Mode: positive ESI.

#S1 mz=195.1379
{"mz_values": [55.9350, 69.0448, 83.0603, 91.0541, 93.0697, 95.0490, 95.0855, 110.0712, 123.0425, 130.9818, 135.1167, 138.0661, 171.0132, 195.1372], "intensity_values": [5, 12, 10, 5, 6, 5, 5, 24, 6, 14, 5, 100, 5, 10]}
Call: Tentative composition C12H19O2+. The call may need more than this one scan.

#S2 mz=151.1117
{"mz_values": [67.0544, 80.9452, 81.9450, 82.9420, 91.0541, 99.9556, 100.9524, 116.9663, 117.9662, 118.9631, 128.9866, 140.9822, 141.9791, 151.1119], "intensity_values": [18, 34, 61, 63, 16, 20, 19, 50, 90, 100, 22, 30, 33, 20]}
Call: Ion formula C10H15O+; adduct and structure open. Some main peaks are unassigned, so the spectrum may be mixed.

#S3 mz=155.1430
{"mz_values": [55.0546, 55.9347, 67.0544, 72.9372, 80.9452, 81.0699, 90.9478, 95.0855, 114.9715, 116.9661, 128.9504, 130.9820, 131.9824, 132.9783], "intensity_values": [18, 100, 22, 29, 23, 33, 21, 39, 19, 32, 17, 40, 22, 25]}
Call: C10H19O+; most likely C10H18O as [M+H]+. No structure assigned. Some main peaks are unassigned, so the spectrum may be mixed.

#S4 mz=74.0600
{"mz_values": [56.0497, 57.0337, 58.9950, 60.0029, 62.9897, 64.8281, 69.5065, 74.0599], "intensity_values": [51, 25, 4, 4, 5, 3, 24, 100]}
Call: C3H8NO+; most likely C3H7NO as [M+H]+. No structure assigned. Estimated probability 0.88.
Fragment ions: 74.0599 precursor; 57.0337 C3H5O+; 56.0497 C3H6N+
Chance of each structure for C3H7NO [M+H]+: 2-aminoprop-2-en-1-ol, C=C(N)CO, p=0.24; Propanamide, CCC(N)=O, p=0.11; Aminoacetone, CC(=O)CN, p=0.10; N-Methylacetamide, CNC(C)=O, p=0.08; other, p=0.47

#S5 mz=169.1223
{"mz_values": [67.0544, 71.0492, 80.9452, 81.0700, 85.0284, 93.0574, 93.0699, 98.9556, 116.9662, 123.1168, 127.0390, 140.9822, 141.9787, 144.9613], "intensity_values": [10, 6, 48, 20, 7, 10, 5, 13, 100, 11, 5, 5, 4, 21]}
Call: C10H17O2+; most likely C10H16O2 as [M+H]+. No structure assigned. Some main peaks are unassigned, so the spectrum may be mixed.

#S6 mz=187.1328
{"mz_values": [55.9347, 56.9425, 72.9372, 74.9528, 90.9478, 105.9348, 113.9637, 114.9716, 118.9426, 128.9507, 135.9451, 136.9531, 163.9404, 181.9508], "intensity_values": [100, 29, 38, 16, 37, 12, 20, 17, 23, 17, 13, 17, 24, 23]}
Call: Likely inorganic or metal-containing ion. Estimated probability 0.80.

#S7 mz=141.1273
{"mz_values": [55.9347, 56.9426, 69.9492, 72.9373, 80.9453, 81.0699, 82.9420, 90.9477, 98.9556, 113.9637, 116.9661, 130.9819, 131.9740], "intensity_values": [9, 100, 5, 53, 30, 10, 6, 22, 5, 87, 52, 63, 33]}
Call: Tentative composition C9H17O+. Some main peaks are unassigned, so the spectrum may be mixed.

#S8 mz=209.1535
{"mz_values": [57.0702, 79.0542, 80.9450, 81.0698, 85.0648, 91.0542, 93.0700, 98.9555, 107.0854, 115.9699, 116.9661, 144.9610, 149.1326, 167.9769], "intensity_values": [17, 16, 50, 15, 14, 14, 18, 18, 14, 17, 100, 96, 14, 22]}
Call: Ion formula C13H21O2+; adduct and structure open. Some main peaks are unassigned, so the spectrum may be mixed.
